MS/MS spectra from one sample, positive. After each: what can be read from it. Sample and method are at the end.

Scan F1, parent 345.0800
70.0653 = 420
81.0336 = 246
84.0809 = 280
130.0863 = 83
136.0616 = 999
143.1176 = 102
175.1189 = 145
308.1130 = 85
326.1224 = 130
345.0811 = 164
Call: By mass alone: 143.1176 C7H15N2O+, 136.0616 C5H6N5+, 130.0863 C6H12NO2+, 84.0809 C5H10N+, 81.0336 C5H5O+, 70.0653 C4H8N+. Commonly read as 136.0616 (protonated adenine), 84.0809 (lysine or pipecolate immonium), 70.0653 (proline immonium), though other structures fit. It comes off at 21 s.

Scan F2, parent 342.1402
70.0654 = 897 "C4H8N+"
84.0809 = 999 "C5H10N+"
85.0284 = 501 "C4H5O2+"
110.0712 = 659
116.0705 = 390 "C5H10NO2+"
128.0703 = 264 "C6H10NO2+"
129.1022 = 422
130.0861 = 338 "C6H12NO2+"
144.0654 = 447 "C6H10NO3+ loss of C6H14O7"
162.0760 = 679 "C6H12NO4+ loss of C6H12O6"
Call: Likely formula C12H23NO10 ([M+H]+, ion C12H24NO10+). A better scan would help confirm this. (p = 0.72). It comes off at 21 s.

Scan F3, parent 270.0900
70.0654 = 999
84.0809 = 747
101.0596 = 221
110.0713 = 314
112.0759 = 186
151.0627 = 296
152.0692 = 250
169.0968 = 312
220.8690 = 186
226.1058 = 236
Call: Candidate ion formulas, none certain: C11H16N3O3S+ (score 0.88, explains 77%). If right, neutral C11H15N3O3S, [M+H]+. If C11H16N3O3S+: peaks explained: 169.0968 C8H13N2O2+, 112.0759 C6H10NO+, 110.0713 C5H8N3+, 101.0596 C5H9O2+, 84.0809 C5H10N+, 70.0654 C4H8N+. It comes off at 38 s.

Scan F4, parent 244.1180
70.0654 = 294 "C4H8N+ loss of C7H10O5"
96.0442 = 357 "C5H6NO+ loss of C6H12O4"
103.0540 = 208 "C8H7+ loss of C3H11NO5"
107.0486 = 172 "C7H7O+ loss of C4H11NO4"
131.0488 = 397 "C9H7O+ loss of C2H11NO4"
134.0961 = 169 "C9H12N+ loss of C2H6O5"
138.0911 = 278 "C8H12NO+ loss of C3H6O4"
164.0704 = 274 "C9H10NO2+ loss of C2H8O3"
180.1016 = 999 "C10H14NO2+ loss of CH2O2 + H2O"
198.1125 = 425 "C10H16NO3+ loss of CH2O2"
Call: Tentative composition C11H18NO5+. This spectrum alone may not be enough to confirm it. (p = 0.63). It comes off at 133 s.

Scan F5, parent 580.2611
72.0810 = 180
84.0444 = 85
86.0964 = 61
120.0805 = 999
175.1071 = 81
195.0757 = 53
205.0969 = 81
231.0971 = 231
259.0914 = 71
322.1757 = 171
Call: By mass alone: 120.0805 C8H10N+, 86.0964 C5H12N+, 84.0444 C4H6NO+, 72.0810 C4H10N+. Commonly read as 120.0805 (phenylalanine immonium), though other structures fit. Candidate ion formulas, none certain: C29H39N3NaO8+ (score 0.20, explains 91%). It comes off at 169 s.

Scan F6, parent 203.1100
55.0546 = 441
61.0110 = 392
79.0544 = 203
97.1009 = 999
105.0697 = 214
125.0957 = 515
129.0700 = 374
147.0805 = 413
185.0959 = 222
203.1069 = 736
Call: By mass alone: 97.1009 C7H13+, 55.0546 C4H7+. It comes off at 198 s.

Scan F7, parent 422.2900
69.0704 = 85 "C5H9+"
81.0701 = 106 "C6H9+"
95.0853 = 100 "C7H11+"
107.0856 = 88 "C8H11+"
109.1015 = 96 "C8H13+"
124.0394 = 999 "C6H6NO2+"
133.1002 = 84 "C10H13+"
213.1241 = 71
280.9765 = 84
422.2863 = 311 "C24H40NO5+ (precursor)"
Call: Tentative composition C24H40NO5+. A better scan would help confirm this. (p = 0.89). It comes off at 287 s.

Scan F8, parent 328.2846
107.0852 = 225 "C8H11+"
114.1276 = 159 "C7H16N+"
128.1432 = 435 "C8H18N+"
147.1166 = 195 "C11H15+ loss of C8H23NO3"
161.1322 = 212 "C12H17+ loss of C7H21NO3"
201.1637 = 185
215.1793 = 999 "C16H23+ loss of C3H15NO3"
216.1825 = 356
309.2566 = 268
310.2601 = 125
Call: Tentative composition C19H38NO3+. (p = 0.75). It comes off at 307 s.

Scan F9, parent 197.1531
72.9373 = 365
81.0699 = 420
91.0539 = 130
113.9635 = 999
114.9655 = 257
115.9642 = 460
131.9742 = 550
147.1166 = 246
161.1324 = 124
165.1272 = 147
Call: Reads as inorganic or metal-containing ion. (p = 0.80). It comes off at 375 s.

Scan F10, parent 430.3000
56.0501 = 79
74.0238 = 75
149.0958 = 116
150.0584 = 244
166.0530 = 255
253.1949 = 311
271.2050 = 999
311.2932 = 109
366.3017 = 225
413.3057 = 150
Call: Tentative composition C23H44NO4S+. A better scan would help confirm this. Some main peaks are unassigned, so the spectrum may be mixed. It comes off at 417 s.

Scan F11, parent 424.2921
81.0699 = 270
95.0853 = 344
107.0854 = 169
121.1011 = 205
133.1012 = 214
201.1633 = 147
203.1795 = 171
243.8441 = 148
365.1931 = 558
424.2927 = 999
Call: Tentative composition C28H39O3+. What was isolated is the M+1 isotope of that ion. (p = 0.66). It comes off at 438 s.

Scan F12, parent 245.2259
52.9329 = 55
93.0699 = 140 "C7H9+ loss of C11H20"
95.0857 = 163 "C7H11+ loss of C11H18"
119.0856 = 160 "C9H11+ loss of C9H18"
121.1011 = 84 "C9H13+ loss of C9H16"
133.1017 = 135 "C10H13+ loss of C8H16"
161.1336 = 174
175.1484 = 170 "C13H19+ loss of C5H10"
232.7547 = 102
245.2257 = 999 "C18H29+ (precursor)"
Call: Ion formula C18H29+; adduct and structure open. (p = 1.00). It comes off at 532 s.
Chance of each structure for C18H30O [M+H-H2O]+: 2-octyl-5,6,7,8-tetrahydro-1H-naphthalen-2-ol, CCCCCCCCC1(O)C=CC2=C(CCCC2)C1 (0.06); octadeca-3,7,9,12-tetraen-6-ol, CCC=CCC(O)C=CC=CCC=CCCCCC (0.05); CC(C)CCCC(C)C1CC=C2C(=O)CCCC21C (0.03); not listed (0.86)

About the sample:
Organism: Mus musculus
MS platform: Q Exactive
Study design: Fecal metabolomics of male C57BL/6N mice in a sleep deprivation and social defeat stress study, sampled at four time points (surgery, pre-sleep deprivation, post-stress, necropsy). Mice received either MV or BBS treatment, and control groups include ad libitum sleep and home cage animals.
Strain: C57BL/6N
Time: necropsy
Material: stool
Method: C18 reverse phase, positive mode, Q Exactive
Extract: methanol-water (1:1)
Sleep: ad libitum
Latitude and longitude as deposited: 42.06 N, 87.67 W
Treatment: MV
Dataset: ONR Primary - Stool
Tags: sleep, GNPS, ONR, Stool, Metabolomics
